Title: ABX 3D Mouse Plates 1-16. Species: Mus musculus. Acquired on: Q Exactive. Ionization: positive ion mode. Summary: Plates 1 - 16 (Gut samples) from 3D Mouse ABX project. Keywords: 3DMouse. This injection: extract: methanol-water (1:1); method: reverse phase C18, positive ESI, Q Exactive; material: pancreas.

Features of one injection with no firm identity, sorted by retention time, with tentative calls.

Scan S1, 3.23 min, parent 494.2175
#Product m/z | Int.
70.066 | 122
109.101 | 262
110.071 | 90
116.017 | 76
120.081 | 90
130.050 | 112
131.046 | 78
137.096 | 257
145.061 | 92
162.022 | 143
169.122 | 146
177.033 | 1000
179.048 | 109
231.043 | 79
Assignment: By mass alone: 169.122 C10H17O2+, 145.061 C5H9N2O3+, 137.096 C9H13O+, 130.050 C5H8NO3+, 120.081 C8H10N+, 110.071 C5H8N3+, 109.101 C8H13+, 70.066 C4H8N+. No confident formula. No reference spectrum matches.

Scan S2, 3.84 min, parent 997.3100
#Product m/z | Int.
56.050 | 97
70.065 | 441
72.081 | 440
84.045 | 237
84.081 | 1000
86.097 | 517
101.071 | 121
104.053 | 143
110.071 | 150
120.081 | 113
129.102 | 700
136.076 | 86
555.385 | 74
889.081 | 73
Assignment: By mass alone: 136.076 C8H10NO+, 129.102 C6H13N2O+, 120.081 C8H10N+, 110.071 C5H8N3+, 101.071 C4H9N2O+, 86.097 C5H12N+, 84.081 C5H10N+, 84.045 C4H6NO+, 72.081 C4H10N+, 70.065 C4H8N+, 56.050 C3H6N+. Possible markers: 86.097 (leucine or isoleucine immonium), 84.081 (lysine or pipecolate immonium), 84.045 (glutamate or glutamine fragment). No confident formula. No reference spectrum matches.

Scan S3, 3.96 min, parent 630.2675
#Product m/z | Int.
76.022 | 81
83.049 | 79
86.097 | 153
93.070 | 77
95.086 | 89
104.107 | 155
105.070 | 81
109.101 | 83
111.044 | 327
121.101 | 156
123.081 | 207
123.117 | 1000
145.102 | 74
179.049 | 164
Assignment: By mass alone: 145.102 C11H13+, 123.117 C9H15+, 123.081 C8H11O+, 121.101 C9H13+, 111.044 C6H7O2+, 109.101 C8H13+, 105.070 C8H9+, 104.107 C5H14NO+, 95.086 C7H11+, 93.070 C7H9+, 86.097 C5H12N+, 83.049 C5H7O+. Possible markers: 104.107 (choline), 86.097 (leucine or isoleucine immonium). Tentative formulas, best first: C34H41NNaO9+ (92% of fragment height); C40H40NO4S+ (100% of fragment height). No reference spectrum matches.

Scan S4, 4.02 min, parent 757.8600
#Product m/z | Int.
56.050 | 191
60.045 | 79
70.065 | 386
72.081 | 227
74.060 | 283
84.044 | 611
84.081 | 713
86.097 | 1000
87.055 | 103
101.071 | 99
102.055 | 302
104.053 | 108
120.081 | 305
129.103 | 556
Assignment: By mass alone: 129.103 C6H13N2O+, 120.081 C8H10N+, 102.055 C4H8NO2+, 101.071 C4H9N2O+, 87.055 C3H7N2O+, 86.097 C5H12N+, 84.081 C5H10N+, 84.044 C4H6NO+, 74.060 C3H8NO+, 72.081 C4H10N+, 70.065 C4H8N+, 60.045 C2H6NO+, 56.050 C3H6N+. Possible markers: 120.081 (phenylalanine immonium), 86.097 (leucine or isoleucine immonium), 84.081 (lysine or pipecolate immonium). No confident formula. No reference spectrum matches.

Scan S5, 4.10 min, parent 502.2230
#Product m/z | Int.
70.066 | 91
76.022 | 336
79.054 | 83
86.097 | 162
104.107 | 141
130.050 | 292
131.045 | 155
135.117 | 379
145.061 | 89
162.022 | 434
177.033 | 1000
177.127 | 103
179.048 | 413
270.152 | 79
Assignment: By mass alone: 145.061 C5H9N2O3+, 135.117 C10H15+, 130.050 C5H8NO3+, 104.107 C5H14NO+, 86.097 C5H12N+, 79.054 C6H7+, 70.066 C4H8N+. Possible markers: 86.097 (leucine or isoleucine immonium). No confident formula. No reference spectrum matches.

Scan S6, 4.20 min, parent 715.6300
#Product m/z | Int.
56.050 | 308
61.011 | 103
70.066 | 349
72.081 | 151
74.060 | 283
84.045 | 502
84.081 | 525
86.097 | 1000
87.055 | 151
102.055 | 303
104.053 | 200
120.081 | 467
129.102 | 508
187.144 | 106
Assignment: By mass alone: 129.102 C6H13N2O+, 120.081 C8H10N+, 102.055 C4H8NO2+, 87.055 C3H7N2O+, 86.097 C5H12N+, 84.081 C5H10N+, 84.045 C4H6NO+, 74.060 C3H8NO+, 72.081 C4H10N+, 70.066 C4H8N+, 56.050 C3H6N+. Possible markers: 120.081 (phenylalanine immonium), 86.097 (leucine or isoleucine immonium), 84.081 (lysine or pipecolate immonium). No confident formula. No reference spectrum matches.

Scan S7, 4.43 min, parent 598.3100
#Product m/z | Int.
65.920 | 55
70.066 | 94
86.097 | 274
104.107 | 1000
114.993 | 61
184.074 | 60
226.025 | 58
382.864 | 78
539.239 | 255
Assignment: Best ion formula, uncertain: C28H50NNaO9P+. Likely class: Glycerophospholipids. Estimated probability 0.59.
Peak assignments: 70.066 C4H8N+; 86.097 C5H12N+; 104.107 C5H14NO+; 226.025 C7H10NNaO4P+; 539.239 C25H41NaO9P+

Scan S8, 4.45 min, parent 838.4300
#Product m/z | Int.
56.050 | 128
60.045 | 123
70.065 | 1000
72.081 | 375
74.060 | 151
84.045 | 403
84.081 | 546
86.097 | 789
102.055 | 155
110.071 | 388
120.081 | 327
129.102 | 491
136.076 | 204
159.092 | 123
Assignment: By mass alone: 159.092 C10H11N2+, 136.076 C8H10NO+, 129.102 C6H13N2O+, 120.081 C8H10N+, 110.071 C5H8N3+, 102.055 C4H8NO2+, 86.097 C5H12N+, 84.081 C5H10N+, 84.045 C4H6NO+, 74.060 C3H8NO+, 72.081 C4H10N+, 70.065 C4H8N+, 60.045 C2H6NO+, 56.050 C3H6N+. Possible markers: 136.076 (tyrosine immonium), 120.081 (phenylalanine immonium), 110.071 (histidine immonium). No confident formula. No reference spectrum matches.

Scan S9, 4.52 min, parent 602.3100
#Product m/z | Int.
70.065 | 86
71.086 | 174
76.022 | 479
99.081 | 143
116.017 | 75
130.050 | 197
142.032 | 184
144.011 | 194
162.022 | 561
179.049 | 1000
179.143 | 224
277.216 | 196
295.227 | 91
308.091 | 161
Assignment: Likely formula C28H47N3O9S ([M+H]+, ion C28H48N3O9S+). Likely class: Carboxylic acids and derivatives. Estimated probability 0.72.
Structure candidates for C28H47N3O9S [M+H]+, most likely first: 0.06 CCCCCC(=O)CC(C=CCCCCCCCC(=O)O)SCC(NC(=O)CCC(N)C(=O)O)C(=O)NCC(=O)O (in silico); 0.06 CCCCCC=CC(CC(=O)CCCCCCCC(=O)O)SCC(NC(=O)CCC(N)C(=O)O)C(=O)NCC(=O)O (in silico); 0.88 something else
Peak assignments: 70.065 C4H8N+; 71.086 C5H11+; 76.022 C2H6NS+; 99.081 C6H11O+; 116.017 C4H6NOS+; 130.050 C5H8NO3+; 142.032 C6H8NOS+; 144.011 C5H6NO2S+; 162.022 C5H8NO3S+; 179.143 C12H19O+; 277.216 C18H29O2+; 295.227 C18H31O3+; 308.091 C10H18N3O6S+

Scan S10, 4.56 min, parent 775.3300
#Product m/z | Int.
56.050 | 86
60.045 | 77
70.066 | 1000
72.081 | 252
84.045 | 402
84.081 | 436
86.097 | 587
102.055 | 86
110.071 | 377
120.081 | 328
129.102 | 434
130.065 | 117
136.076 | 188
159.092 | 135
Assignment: By mass alone: 159.092 C10H11N2+, 136.076 C8H10NO+, 130.065 C9H8N+, 129.102 C6H13N2O+, 120.081 C8H10N+, 110.071 C5H8N3+, 102.055 C4H8NO2+, 86.097 C5H12N+, 84.081 C5H10N+, 84.045 C4H6NO+, 72.081 C4H10N+, 70.066 C4H8N+, 60.045 C2H6NO+, 56.050 C3H6N+. Possible markers: 136.076 (tyrosine immonium), 120.081 (phenylalanine immonium), 110.071 (histidine immonium). No confident formula. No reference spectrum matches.

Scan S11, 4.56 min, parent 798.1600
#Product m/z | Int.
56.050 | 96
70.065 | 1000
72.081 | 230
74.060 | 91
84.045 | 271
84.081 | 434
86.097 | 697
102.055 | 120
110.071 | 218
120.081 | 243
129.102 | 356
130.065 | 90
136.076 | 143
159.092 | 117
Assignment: By mass alone: 159.092 C10H11N2+, 136.076 C8H10NO+, 130.065 C9H8N+, 129.102 C6H13N2O+, 120.081 C8H10N+, 110.071 C5H8N3+, 102.055 C4H8NO2+, 86.097 C5H12N+, 84.081 C5H10N+, 84.045 C4H6NO+, 74.060 C3H8NO+, 72.081 C4H10N+, 70.065 C4H8N+, 56.050 C3H6N+. Possible markers: 120.081 (phenylalanine immonium), 110.071 (histidine immonium), 86.097 (leucine or isoleucine immonium). No confident formula. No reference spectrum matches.

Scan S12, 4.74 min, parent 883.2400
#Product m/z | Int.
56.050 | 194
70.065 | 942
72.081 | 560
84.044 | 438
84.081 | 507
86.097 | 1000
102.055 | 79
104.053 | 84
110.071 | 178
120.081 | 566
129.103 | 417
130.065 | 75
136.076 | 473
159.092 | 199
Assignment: By mass alone: 159.092 C10H11N2+, 136.076 C8H10NO+, 130.065 C9H8N+, 129.103 C6H13N2O+, 120.081 C8H10N+, 110.071 C5H8N3+, 102.055 C4H8NO2+, 86.097 C5H12N+, 84.081 C5H10N+, 84.044 C4H6NO+, 72.081 C4H10N+, 70.065 C4H8N+, 56.050 C3H6N+. Possible markers: 159.092 (tryptophan immonium), 136.076 (tyrosine immonium), 120.081 (phenylalanine immonium). No confident formula. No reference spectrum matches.

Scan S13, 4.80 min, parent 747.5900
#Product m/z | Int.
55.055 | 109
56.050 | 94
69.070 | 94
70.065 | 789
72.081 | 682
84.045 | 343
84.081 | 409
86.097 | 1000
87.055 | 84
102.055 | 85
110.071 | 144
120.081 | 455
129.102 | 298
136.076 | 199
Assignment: By mass alone: 136.076 C8H10NO+, 129.102 C6H13N2O+, 120.081 C8H10N+, 110.071 C5H8N3+, 102.055 C4H8NO2+, 87.055 C3H7N2O+, 86.097 C5H12N+, 84.081 C5H10N+, 84.045 C4H6NO+, 72.081 C4H10N+, 70.065 C4H8N+, 69.070 C5H9+, 56.050 C3H6N+, 55.055 C4H7+. Possible markers: 136.076 (tyrosine immonium), 120.081 (phenylalanine immonium), 86.097 (leucine or isoleucine immonium). Tentative formulas, best first: C44H79N2O7+ (96% of fragment height). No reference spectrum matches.

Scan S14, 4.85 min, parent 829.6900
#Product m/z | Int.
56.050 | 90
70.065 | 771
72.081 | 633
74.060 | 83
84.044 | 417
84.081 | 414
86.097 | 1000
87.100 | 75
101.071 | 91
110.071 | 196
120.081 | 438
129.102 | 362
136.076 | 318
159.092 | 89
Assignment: By mass alone: 159.092 C10H11N2+, 136.076 C8H10NO+, 120.081 C8H10N+, 110.071 C5H8N3+, 101.071 C4H9N2O+, 86.097 C5H12N+, 84.081 C5H10N+, 84.044 C4H6NO+, 74.060 C3H8NO+, 72.081 C4H10N+, 70.065 C4H8N+, 56.050 C3H6N+. Possible markers: 136.076 (tyrosine immonium), 120.081 (phenylalanine immonium), 110.071 (histidine immonium). No confident formula. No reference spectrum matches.

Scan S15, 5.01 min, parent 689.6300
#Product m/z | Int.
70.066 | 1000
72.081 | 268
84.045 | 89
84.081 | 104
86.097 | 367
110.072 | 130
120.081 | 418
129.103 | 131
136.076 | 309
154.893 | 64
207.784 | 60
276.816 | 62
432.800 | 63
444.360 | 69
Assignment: By mass alone: 136.076 C8H10NO+, 129.103 C6H13N2O+, 120.081 C8H10N+, 110.072 C5H8N3+, 86.097 C5H12N+, 84.081 C5H10N+, 84.045 C4H6NO+, 72.081 C4H10N+, 70.066 C4H8N+. Possible markers: 136.076 (tyrosine immonium), 120.081 (phenylalanine immonium), 86.097 (leucine or isoleucine immonium). Tentative formulas, best first: C42H81N4O3+ (72% of fragment height). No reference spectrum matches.

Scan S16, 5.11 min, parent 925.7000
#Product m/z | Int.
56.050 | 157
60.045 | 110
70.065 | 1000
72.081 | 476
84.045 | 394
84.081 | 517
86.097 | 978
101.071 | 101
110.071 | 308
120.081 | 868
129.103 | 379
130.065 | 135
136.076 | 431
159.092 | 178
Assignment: By mass alone: 159.092 C10H11N2+, 136.076 C8H10NO+, 130.065 C9H8N+, 129.103 C6H13N2O+, 120.081 C8H10N+, 110.071 C5H8N3+, 101.071 C4H9N2O+, 86.097 C5H12N+, 84.081 C5H10N+, 84.045 C4H6NO+, 72.081 C4H10N+, 70.065 C4H8N+, 60.045 C2H6NO+, 56.050 C3H6N+. Possible markers: 159.092 (tryptophan immonium), 136.076 (tyrosine immonium), 120.081 (phenylalanine immonium). No confident formula. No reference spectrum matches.

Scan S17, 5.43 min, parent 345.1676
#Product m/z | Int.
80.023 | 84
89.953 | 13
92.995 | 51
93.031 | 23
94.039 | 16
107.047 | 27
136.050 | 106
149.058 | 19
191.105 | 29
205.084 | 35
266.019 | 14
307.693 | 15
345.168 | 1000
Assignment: Best ion formula, uncertain: C18H26NaO5+. Estimated probability 0.70.
Peak assignments: 92.995 C3H2NaO2+; 93.031 C4H6NaO+; 107.047 C5H8NaO+; 149.058 C7H10NaO2+; 191.105 C10H16NaO2+; 205.084 C10H14NaO3+; 345.168 C18H26NaO5+ precursor

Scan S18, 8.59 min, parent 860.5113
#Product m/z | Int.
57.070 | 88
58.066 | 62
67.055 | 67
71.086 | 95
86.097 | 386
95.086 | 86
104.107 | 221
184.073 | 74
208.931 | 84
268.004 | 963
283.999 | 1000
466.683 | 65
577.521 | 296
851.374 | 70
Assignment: By mass alone: 104.107 C5H14NO+, 95.086 C7H11+, 86.097 C5H12N+, 71.086 C5H11+, 67.055 C5H7+, 57.070 C4H9+. Possible markers: 104.107 (choline). No confident formula. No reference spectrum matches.

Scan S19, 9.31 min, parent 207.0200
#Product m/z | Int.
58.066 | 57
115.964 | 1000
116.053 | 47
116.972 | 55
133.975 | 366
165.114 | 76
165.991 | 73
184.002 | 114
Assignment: No confident formula. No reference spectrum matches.

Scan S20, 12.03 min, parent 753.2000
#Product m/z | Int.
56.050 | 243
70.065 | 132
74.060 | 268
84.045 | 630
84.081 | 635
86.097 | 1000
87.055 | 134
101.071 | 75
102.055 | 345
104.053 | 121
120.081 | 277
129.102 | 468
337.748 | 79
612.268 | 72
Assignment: By mass alone: 129.102 C6H13N2O+, 120.081 C8H10N+, 102.055 C4H8NO2+, 101.071 C4H9N2O+, 87.055 C3H7N2O+, 86.097 C5H12N+, 84.081 C5H10N+, 84.045 C4H6NO+, 74.060 C3H8NO+, 70.065 C4H8N+, 56.050 C3H6N+. Possible markers: 120.081 (phenylalanine immonium), 86.097 (leucine or isoleucine immonium), 84.081 (lysine or pipecolate immonium). No confident formula. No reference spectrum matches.
